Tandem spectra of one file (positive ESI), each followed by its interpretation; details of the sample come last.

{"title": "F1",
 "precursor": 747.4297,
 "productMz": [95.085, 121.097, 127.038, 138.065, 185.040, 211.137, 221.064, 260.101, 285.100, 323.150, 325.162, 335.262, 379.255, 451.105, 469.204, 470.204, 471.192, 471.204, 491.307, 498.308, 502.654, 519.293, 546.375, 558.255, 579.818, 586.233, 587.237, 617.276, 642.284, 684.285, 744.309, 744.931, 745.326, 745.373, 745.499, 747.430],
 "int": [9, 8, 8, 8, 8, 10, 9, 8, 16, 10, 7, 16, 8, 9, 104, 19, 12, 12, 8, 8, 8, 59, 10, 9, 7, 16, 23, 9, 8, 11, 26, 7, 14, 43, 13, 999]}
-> By mass alone: 121.097 C4H13N2O2+, 95.085 C7H11+. Formula: undetermined. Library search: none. Elutes at 487 s.

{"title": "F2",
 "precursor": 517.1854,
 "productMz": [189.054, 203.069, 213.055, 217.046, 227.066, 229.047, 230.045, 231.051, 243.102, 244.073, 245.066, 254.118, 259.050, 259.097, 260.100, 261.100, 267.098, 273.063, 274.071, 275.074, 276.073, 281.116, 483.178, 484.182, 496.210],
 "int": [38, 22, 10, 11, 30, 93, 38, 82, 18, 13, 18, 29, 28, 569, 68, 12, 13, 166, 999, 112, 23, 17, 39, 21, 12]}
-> Ion formula probably C30H29O8+. This ion alone may not settle the call. Elutes at 345 s.

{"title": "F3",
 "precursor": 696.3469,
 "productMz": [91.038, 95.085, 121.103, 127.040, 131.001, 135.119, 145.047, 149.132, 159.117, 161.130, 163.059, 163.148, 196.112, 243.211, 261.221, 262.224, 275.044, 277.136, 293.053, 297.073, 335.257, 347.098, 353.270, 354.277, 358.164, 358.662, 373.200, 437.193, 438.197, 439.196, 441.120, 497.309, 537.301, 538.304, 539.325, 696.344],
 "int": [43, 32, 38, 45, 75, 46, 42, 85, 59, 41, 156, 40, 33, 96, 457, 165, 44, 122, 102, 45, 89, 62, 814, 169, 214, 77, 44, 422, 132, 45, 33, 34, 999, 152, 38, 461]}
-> By mass alone: 159.117 C12H15+, 149.132 C11H17+. Formula: undetermined. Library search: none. Elutes at 381 s.

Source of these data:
Source: Citrus sinensis
Acquired on: maXis 4G
Preparation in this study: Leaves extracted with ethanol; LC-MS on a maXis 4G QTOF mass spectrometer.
Method: maXis 4G LC-MS
Material: leaf
Extract: ethanol
Title: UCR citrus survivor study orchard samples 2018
